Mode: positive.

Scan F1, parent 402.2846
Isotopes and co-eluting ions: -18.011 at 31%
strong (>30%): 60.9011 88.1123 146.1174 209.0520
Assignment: Ion formula probably C21H40NO6+. Retention time: 0.9 min. Energy setting: 30.
Peaks: 146.1174 C7H16NO2+ | 88.1123 C5H14N+

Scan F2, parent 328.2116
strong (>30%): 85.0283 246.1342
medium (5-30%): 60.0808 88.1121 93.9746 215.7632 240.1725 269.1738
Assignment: Ion formula probably C17H30NO5+. Likely class: Fatty Acyls. The spectrum may be mixed. Retention time: 0.9 min. Energy setting: 30.
Peaks: 269.1738 C15H25O4+ | 88.1121 C5H14N+ | 85.0283 C4H5O2+ | 60.0808 C3H10N+

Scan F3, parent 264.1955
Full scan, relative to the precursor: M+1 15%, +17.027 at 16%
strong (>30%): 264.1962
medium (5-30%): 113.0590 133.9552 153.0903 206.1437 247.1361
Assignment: Ion formula probably C16H26NO2+. Retention time: 0.9 min. Energy setting: 30.

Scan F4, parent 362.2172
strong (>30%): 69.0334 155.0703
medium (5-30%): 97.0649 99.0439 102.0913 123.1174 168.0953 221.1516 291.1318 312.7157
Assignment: Ion formula probably C17H32NO7+. The spectrum may be mixed. Retention time: 0.9 min. Energy setting: 30.
Peaks: 155.0703 C8H11O3+ | 123.1174 C9H15+ | 99.0439 C5H7O2+ | 97.0649 C6H9O+ | 69.0334 C4H5O+

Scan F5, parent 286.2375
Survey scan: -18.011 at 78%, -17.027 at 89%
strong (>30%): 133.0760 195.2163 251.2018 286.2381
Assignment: Ion formula probably C16H32NO3+. This scan alone may not settle the call. Retention time: 0.9 min. Energy setting: 30.

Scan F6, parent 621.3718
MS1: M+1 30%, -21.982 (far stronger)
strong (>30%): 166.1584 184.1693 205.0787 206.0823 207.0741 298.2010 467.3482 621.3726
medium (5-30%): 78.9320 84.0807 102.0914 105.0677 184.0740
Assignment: Small ions: 166.1584 C11H20N+, 102.0914 C5H12NO+, 84.0807 C5H10N+. Commonly read as 84.0807 (lysine or pipecolate immonium), though other structures fit. Retention time: 0.9 min. Energy setting: 30.

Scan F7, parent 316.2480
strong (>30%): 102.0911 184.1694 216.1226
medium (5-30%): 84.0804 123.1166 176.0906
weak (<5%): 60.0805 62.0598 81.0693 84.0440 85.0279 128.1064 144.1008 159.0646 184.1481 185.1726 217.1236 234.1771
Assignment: Ion formula probably C17H34NO4+. The spectrum may be mixed. Retention time: 0.9 min. Energy setting: 30.
Peaks: 216.1226 C10H18NO4+ | 184.1694 C11H22NO+ | 176.0906 C7H14NO4+ | 128.1064 C7H14NO+ | 123.1166 C9H15+ | 102.0911 C5H12NO+ | 85.0279 C4H5O2+ | 84.0804 C5H10N+ | 60.0805 C3H10N+

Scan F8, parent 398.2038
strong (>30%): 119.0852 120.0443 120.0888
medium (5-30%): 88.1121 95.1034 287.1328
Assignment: Composition C24H29O5+; not identified further. What was isolated is the M+1 isotope of that ion. Retention time: 0.9 min. Energy setting: 30.

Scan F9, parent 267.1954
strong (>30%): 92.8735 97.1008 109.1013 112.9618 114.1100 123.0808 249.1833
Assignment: Ion formula probably C16H27O3+. The spectrum may be mixed. Retention time: 0.9 min. Energy setting: 30.

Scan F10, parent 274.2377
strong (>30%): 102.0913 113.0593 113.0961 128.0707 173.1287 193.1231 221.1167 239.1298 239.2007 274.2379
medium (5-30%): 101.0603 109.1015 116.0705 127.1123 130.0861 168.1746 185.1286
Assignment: Ion formula probably C15H32NO3+. This scan alone may not settle the call. The spectrum may be mixed. Retention time: 0.9 min. Energy setting: 30.
Peaks: 274.2379 C15H32NO3+ precursor | 239.2007 C15H27O2+ | 168.1746 C11H22N+ | 130.0861 C6H12NO2+ | 128.0707 C6H10NO2+ | 127.1123 C8H15O+ | 116.0705 C5H10NO2+ | 113.0961 C7H13O+ | 113.0593 C6H9O2+ | 109.1015 C8H13+ | 102.0913 C5H12NO+ | 101.0603 C5H9O2+

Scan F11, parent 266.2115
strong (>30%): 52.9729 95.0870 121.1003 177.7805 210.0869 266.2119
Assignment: Ion formula probably C16H28NO2+. The spectrum may be mixed. Retention time: 0.9 min. Energy setting: 30.

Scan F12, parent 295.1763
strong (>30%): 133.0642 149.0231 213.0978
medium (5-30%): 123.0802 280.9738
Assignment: Ranked ion formulas (unconfirmed): C14H23N4O3+, score 0.63. The first would be C14H22N4O3 as [M+H]+. Assuming C14H23N4O3+: fragment formulas: 213.0978 C8H13N4O3+, 149.0231 C8H5O3+, 133.0642 C9H9O+, 123.0802 C8H11O+. The spectrum may be mixed. Retention time: 0.9 min. Energy setting: 30.

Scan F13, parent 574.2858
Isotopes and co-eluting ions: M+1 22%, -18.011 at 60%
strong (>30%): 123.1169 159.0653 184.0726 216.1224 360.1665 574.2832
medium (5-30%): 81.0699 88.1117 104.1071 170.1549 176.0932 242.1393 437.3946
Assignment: Small ions: 159.0653 C7H11O4+, 123.1169 C9H15+, 104.1071 C5H14NO+, 88.1117 C5H14N+, 81.0699 C6H9+. Commonly read as 104.1071 (choline), though other structures fit. Retention time: 0.9 min. Energy setting: 30.

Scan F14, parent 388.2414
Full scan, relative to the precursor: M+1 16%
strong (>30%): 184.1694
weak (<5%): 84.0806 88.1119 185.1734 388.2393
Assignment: Ranked ion formulas (unconfirmed): C22H34N3OS+, score 0.51. The first would be C22H33N3OS as [M+H]+. Retention time: 0.9 min. Energy setting: 30.

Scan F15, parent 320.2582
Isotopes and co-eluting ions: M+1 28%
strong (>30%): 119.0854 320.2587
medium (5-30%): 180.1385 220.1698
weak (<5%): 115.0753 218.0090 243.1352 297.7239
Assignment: Likely formula C20H33NO2 ([M+H]+, ion C20H34NO2+). Retention time: 0.9 min. Energy setting: 30.
Peaks: 320.2587 C20H34NO2+ precursor | 220.1698 C14H22NO+ | 180.1385 C11H18NO+ | 119.0854 C9H11+ | 115.0753 C6H11O2+

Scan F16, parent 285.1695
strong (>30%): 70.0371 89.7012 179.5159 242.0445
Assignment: Ion formula probably C15H25O5+. This scan alone may not settle the call. Much of the strong signal is not assigned to this ion. The spectrum may be mixed. Retention time: 0.9 min. Energy setting: 30.

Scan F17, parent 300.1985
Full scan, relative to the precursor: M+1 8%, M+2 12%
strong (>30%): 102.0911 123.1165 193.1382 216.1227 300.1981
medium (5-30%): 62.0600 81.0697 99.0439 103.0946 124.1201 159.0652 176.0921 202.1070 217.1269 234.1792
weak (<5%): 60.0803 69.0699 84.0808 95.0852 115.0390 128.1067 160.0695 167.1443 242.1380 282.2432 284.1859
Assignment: Likely multiply charged ion. Another ion of the same compound would help confirm this. Retention time: 0.9 min. Energy setting: 30.

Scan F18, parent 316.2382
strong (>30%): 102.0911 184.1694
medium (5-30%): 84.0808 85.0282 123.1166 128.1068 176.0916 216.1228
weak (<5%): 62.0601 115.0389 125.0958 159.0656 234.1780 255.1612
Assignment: Ranked ion formulas (unconfirmed): C19H30N3O+, score 0.84. The first would be C19H29N3O as [M+H]+. Assuming C19H30N3O+: peaks explained: 184.1694 C11H22NO+, 128.1068 C7H14NO+, 123.1166 C9H15+, 102.0911 C5H12NO+, 84.0808 C5H10N+. The spectrum may be mixed. Retention time: 1.0 min. Energy setting: 30.

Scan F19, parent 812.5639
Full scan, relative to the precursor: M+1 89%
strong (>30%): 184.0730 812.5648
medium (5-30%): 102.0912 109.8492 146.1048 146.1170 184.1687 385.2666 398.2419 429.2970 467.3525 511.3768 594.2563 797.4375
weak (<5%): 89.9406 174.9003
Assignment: Small ions: 146.1170 C7H16NO2+, 102.0912 C5H12NO+. Retention time: 0.9 min. Energy setting: 30.

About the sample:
Sample origin: Caenorhabditis elegans
Instrument: Thermo Orbitrap ID-X Tribrid
Study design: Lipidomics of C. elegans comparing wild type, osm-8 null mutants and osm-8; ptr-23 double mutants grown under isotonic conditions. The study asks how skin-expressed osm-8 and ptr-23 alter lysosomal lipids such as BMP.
Sample: material: whole worms (day 1 adults); method: positive mode lipidomics, C18; time: day 1 adult; medium: NGM plates with OP50, 51 mM NaCl; genotype: wild type
Title: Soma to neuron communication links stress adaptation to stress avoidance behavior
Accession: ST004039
